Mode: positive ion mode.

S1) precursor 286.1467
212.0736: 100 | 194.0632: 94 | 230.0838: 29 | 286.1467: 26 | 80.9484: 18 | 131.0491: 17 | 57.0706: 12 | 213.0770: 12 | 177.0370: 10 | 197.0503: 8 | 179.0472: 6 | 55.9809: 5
Ion C14H24NO3S+, likely [M+H]+ of C14H23NO3S; structure open. RT = 1.4 min.
Peaks: 286.1467 C14H24NO3S+ (precursor); 230.0838 C10H16NO3S+; 212.0736 C10H14NO2S+; 131.0491 C9H7O+; 57.0706 C4H9+

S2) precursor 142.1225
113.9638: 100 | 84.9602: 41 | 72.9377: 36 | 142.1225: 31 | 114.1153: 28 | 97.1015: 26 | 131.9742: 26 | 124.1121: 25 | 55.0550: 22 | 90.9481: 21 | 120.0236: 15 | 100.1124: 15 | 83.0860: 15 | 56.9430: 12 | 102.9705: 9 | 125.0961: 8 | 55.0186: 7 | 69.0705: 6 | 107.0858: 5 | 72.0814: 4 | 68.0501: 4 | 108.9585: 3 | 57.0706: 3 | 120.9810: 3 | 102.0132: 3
The ion is C8H16NO+. Some main peaks are unassigned, so the spectrum may be mixed. RT = 1.1 min

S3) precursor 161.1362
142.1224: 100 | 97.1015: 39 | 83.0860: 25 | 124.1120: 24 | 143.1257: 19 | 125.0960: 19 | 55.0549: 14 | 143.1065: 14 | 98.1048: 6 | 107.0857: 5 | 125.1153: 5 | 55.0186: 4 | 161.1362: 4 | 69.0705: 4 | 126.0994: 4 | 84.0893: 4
The ion is C8H18NO2+. Class: Carboxylic acids and derivatives. What was isolated is the M+1 isotope of that ion. RT = 1.1 min

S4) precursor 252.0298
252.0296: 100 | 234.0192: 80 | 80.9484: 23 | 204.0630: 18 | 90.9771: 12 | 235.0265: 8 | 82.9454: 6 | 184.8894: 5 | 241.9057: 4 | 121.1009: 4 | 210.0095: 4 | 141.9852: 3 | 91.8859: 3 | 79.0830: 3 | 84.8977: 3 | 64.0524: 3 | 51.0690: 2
Losses from the precursor: H2O to 234.0192. RT = 3.3 min

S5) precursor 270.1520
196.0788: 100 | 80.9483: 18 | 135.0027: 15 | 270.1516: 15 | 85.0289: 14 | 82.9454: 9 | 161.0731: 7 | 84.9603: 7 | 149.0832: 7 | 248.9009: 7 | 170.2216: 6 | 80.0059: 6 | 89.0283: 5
Ion C14H24NO2S+, likely [M+H]+ of C14H23NO2S; structure open. A better scan would help confirm this. RT = 2.8 min.
Structure candidates for C14H23NO2S [M+H]+, most likely first: CSc1cc(C(O)C(C)NC(C)(C)C)ccc1O (in silico), p=0.12; none of these, p=0.88
Peaks: 270.1516 C14H24NO2S+ (precursor); 196.0788 C10H14NOS+; 85.0289 C4H5O2+

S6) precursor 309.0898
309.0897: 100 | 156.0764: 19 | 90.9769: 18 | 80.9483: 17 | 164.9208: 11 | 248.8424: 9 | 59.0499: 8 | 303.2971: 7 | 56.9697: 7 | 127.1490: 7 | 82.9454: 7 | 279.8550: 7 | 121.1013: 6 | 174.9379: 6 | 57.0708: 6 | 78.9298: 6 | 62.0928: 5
Ion formula probably C17H14ClN4+. A better scan would help confirm this. RT = 3.9 min

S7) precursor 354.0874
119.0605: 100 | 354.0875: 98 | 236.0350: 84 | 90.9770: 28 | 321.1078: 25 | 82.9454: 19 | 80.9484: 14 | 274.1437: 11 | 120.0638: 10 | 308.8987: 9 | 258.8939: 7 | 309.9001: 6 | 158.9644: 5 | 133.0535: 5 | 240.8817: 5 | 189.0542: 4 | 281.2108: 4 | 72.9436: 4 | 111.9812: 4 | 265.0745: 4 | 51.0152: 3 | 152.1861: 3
[M+H]+ of C16H14F3N3OS; best candidate, uncertain: Cc1c(OCC(F)(F)F)ccnc1CSc1nc2ccccc2[nH]1. Class: Benzimidazoles. RT = 3.5 min.
Structure candidates for C16H14F3N3OS [M+H]+, most likely first: Cc1c(OCC(F)(F)F)ccnc1CSc1nc2ccccc2[nH]1, p=0.60; none of these, p=0.40
Peaks: 354.0875 C16H15F3N3OS+ (precursor); 321.1078 C16H14F3N3O+•; 189.0542 C9H11F2S+; 119.0605 C7H7N2+

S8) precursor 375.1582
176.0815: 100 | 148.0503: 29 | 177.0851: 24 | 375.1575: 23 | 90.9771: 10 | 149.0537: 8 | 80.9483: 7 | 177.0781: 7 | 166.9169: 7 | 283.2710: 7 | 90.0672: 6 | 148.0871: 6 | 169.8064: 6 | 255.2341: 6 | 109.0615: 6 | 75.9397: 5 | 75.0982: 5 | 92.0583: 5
By mass alone: 148.0871 C8H10N3+, 148.0503 C7H6N3O+. RT = 3.2 min

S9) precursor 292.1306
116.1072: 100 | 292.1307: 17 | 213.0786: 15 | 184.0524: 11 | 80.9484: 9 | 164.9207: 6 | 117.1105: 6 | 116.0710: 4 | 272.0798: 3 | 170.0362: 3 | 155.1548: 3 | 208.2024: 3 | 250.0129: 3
By mass alone: 116.1072 C6H14NO+. Ranked ion formulas (unconfirmed): C12H23NO5P+ (score 0.10, explains 28%). RT = 0.5 min

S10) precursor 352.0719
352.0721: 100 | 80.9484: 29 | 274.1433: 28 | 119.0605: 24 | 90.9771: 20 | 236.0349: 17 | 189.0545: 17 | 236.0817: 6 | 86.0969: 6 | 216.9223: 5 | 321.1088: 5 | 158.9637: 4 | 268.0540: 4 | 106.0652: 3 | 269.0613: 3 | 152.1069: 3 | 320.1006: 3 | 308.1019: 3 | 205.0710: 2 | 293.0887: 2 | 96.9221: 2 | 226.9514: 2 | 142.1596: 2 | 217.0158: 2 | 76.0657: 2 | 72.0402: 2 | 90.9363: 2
Likely inorganic or metal-containing ion. A better scan would help confirm this. RT = 3.4 min

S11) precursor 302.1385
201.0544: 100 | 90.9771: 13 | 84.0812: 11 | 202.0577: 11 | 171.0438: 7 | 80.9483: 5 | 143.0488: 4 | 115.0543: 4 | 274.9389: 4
The ion is C17H20NO4+. A better scan would help confirm this. RT = 3.9 min.
Peaks: 201.0544 C12H9O3+; 171.0438 C11H7O2+; 143.0488 C10H7O+; 115.0543 C9H7+; 84.0812 C5H10N+

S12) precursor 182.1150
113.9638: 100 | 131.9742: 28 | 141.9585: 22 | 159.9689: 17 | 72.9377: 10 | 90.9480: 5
The ion is C8H17NNaO2+. Another ion of the same compound would help confirm this. Some main peaks are unassigned, so the spectrum may be mixed. RT = 1.1 min

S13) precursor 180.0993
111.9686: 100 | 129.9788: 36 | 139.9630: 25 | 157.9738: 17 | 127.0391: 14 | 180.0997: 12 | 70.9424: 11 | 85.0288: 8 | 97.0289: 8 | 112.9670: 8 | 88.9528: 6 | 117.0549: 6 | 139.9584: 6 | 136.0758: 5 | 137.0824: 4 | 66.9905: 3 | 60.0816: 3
By mass alone: 85.0288 C4H5O2+. RT = 0.8 min

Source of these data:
Source: Homo sapiens
MS platform: Q Exactive
Material: blood plasma
Study: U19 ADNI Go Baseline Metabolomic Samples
